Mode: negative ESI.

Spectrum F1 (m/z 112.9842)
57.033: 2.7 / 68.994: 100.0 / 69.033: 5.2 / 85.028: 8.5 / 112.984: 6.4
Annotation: [M-H]- of C2HF3O2, probably Trifluoroacetic acid, O=C(O)C(F)(F)F. Class: Carboxylic acids and derivatives. RT 139 s. Collision energy 30.
Fragment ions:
68.994: CF3- (loss of CO2)
112.984: C2F3O2- (precursor)
Candidates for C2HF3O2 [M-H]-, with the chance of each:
Trifluoroacetic acid, O=C(O)C(F)(F)F (82%)
something else (18%)

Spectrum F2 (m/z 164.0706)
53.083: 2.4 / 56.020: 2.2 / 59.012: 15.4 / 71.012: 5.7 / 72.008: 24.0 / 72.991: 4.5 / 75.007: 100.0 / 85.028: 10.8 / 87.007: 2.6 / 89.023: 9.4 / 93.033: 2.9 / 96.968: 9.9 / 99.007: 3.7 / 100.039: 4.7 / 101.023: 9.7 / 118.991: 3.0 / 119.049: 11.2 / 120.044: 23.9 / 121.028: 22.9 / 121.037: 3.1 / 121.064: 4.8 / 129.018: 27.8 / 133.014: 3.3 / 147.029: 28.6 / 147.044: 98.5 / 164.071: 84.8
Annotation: Composition C9H10NO2-; not identified further. RT 140 s. Collision energy 30.
Fragment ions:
59.012: C2H3O2- (loss of C7H7N)
71.012: C3H3O2- (loss of C6H7N)
72.008: C2H2NO2- (loss of C7H8)
85.028: C4H5O2- (loss of C5H5N)
100.039: C4H6NO2- (loss of C5H4)
119.049: C8H7O- (loss of CH3NO)
120.044: C7H6NO- (loss of C2H4O)
121.028: C7H5O2- (loss of C2H5N)
121.064: C8H9O- (loss of HNCO)
147.044: C9H7O2- (loss of NH3)
164.071: C9H10NO2- (precursor)

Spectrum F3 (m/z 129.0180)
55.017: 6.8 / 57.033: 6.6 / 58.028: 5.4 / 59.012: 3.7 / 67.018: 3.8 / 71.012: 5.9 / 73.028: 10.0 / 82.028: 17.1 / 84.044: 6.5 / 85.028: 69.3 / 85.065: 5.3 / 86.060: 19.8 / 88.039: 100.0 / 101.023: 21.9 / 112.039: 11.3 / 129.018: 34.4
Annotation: Ion C5H5O4-, likely [M-H]- of C5H6O4; structure open. The spectrum may be mixed. RT 140 s. Collision energy 30.

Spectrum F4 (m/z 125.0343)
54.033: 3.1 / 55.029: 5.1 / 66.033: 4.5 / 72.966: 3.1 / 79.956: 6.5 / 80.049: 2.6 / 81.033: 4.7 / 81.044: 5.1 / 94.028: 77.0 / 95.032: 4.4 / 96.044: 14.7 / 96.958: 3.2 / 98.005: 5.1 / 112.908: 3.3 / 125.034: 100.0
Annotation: Ion C5H5N2O2-, likely [M-H]- of C5H6N2O2; structure open. RT 141 s. Collision energy 30.

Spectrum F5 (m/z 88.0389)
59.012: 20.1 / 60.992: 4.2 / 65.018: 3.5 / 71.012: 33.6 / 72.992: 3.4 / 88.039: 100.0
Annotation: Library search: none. Tentative formulas, best first: C3H6NO2- (score 0.76, explains 64%). The first would be C3H7NO2 as [M-H]-. If C3H6NO2-: peaks explained: 71.012 C3H3O2-, 59.012 C2H3O2-. Mass differences fit NH3 to 71.012. RT 142 s. Collision energy 30.

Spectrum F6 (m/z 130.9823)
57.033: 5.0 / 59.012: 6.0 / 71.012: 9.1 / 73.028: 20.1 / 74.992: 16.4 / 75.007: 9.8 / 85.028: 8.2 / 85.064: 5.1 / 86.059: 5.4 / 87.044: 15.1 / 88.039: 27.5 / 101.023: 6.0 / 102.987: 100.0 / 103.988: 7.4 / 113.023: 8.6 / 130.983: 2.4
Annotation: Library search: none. No formula scored well. Mass differences fit CO to 102.987. The spectrum may be mixed. RT 143 s. Collision energy 30.

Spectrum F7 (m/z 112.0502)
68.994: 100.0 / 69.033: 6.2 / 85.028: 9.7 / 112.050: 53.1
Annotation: Ion formula probably C4H6N3O-. The spectrum may be mixed. RT 143 s. Collision energy 30.

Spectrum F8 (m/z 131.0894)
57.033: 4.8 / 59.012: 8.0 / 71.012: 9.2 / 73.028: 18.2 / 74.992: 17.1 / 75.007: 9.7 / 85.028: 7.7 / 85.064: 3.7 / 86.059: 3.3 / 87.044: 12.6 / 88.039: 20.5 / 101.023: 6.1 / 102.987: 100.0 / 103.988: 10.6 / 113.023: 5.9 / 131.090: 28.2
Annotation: Ion formula probably C6H12NO2-. The selected precursor is its M+1 isotope peak. The spectrum may be mixed. RT 147 s. Collision energy 30.

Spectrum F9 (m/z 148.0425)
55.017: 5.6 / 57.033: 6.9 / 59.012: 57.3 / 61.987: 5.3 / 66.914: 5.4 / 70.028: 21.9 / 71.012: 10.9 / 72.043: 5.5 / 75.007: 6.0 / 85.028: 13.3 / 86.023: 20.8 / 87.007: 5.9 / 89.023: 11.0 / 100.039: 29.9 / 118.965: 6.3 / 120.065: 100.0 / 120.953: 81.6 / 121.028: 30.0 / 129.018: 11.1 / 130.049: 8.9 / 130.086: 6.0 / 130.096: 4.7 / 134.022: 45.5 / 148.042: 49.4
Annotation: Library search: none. No formula scored well. Mass differences fit CH4S to 100.039. By mass alone: 86.023 C3H4NO2-, 72.043 C3H6NO-, 71.012 C3H3O2-, 70.028 C3H4NO-, 59.012 C2H3O2-, 57.033 C3H5O-, 55.017 C3H3O-. RT 148 s. Collision energy 30.

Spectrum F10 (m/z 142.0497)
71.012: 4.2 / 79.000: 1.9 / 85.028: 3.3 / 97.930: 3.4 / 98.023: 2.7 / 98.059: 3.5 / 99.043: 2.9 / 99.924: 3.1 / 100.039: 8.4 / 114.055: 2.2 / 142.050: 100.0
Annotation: Ion C6H8NO3-, likely [M-H]- of C6H9NO3; structure open. RT 152 s. Collision energy 30.
Fragment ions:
71.012: C3H3O2- (loss of C3H5NO)
85.028: C4H5O2- (loss of C2H3NO)
98.023: C4H4NO2- (loss of C2H4O)
98.059: C5H8NO- (loss of CO2)
99.043: C5H7O2- (loss of HNCO)
100.039: C4H6NO2- (loss of C2H2O)
114.055: C5H8NO2- (loss of CO)
142.050: C6H8NO3- (precursor)

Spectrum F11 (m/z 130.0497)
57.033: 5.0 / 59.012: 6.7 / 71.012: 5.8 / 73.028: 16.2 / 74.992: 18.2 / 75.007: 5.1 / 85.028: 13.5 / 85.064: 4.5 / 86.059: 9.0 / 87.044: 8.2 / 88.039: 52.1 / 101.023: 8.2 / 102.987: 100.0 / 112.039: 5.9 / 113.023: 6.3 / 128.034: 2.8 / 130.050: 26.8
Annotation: Ion C5H8NO3-, likely [M-H]- of C5H9NO3; structure open. The spectrum may be mixed. RT 153 s. Collision energy 30.

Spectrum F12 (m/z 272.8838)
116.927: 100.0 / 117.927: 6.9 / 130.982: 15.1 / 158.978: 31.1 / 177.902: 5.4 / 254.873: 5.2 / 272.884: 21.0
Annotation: Reads as inorganic or metal-containing ion. RT 153 s. Collision energy 30.

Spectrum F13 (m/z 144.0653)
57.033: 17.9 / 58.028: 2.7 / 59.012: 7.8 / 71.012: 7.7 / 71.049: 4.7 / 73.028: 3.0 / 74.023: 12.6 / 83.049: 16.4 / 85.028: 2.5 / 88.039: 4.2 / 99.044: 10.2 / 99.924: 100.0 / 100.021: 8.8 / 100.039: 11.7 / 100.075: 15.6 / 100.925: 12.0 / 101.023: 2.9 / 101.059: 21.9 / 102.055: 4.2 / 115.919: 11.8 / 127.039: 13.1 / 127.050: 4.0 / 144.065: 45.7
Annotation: Composition C6H10NO3-; not identified further. RT 155 s. Collision energy 30.

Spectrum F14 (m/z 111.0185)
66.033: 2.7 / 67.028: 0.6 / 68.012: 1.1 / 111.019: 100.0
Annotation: Ion C4H3N2O2-, likely [M-H]- of C4H4N2O2; structure open. RT 156 s. Collision energy 30.

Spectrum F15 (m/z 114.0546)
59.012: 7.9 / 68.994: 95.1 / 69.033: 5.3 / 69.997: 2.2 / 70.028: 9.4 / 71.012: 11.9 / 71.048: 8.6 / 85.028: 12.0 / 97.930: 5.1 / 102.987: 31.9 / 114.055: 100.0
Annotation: Ion C5H8NO2-, likely [M-H]- of C5H9NO2; structure open. RT 156 s. Collision energy 30.

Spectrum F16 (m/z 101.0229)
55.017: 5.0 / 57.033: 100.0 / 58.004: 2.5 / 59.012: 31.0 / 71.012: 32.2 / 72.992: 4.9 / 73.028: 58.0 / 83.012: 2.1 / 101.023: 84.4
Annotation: Composition C4H5O3-; not identified further. A better scan would help confirm this. RT 157 s. Collision energy 30.
Fragment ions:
55.017: C3H3O- (loss of CH2O2)
57.033: C3H5O- (loss of CO2)
59.012: C2H3O2- (loss of C2H2O)
71.012: C3H3O2- (loss of CH2O)
72.992: C2HO3- (loss of C2H4)
73.028: C3H5O2- (loss of CO)
101.023: C4H5O3- (precursor)

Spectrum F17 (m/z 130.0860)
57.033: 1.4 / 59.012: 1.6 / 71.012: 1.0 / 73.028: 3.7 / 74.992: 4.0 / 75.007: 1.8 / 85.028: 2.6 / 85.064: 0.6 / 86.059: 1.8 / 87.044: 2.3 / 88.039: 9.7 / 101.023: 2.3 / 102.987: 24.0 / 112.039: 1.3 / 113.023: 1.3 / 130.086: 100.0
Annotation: Ion C6H12NO2-, likely [M-H]- of C6H13NO2; structure open. RT 157 s. Collision energy 30.

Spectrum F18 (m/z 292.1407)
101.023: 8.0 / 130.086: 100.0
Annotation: Ion formula probably C12H22NO7-. RT 159 s. Collision energy 30.
Fragment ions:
101.023: C4H5O3- (loss of C8H17NO4)
130.086: C6H12NO2- (loss of C6H10O5)

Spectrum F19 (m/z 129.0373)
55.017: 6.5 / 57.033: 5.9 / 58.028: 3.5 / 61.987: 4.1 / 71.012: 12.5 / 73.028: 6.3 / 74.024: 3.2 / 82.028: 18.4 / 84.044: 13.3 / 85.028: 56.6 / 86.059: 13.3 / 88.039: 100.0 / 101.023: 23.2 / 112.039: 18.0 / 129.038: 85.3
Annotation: Ion formula probably C5H6NO3-. The selected precursor is its M+1 isotope peak. The spectrum may be mixed. RT 159 s. Collision energy 30.

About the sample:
Organism or sample type: Mus musculus
MS platform: Thermo Q Exactive Orbitrap
Method: negative mode
Treatment: unilateral ischemia-reperfusion (UIR)
Time: day 21 after surgery
Strain: C57BL/6
Material: kidney
Run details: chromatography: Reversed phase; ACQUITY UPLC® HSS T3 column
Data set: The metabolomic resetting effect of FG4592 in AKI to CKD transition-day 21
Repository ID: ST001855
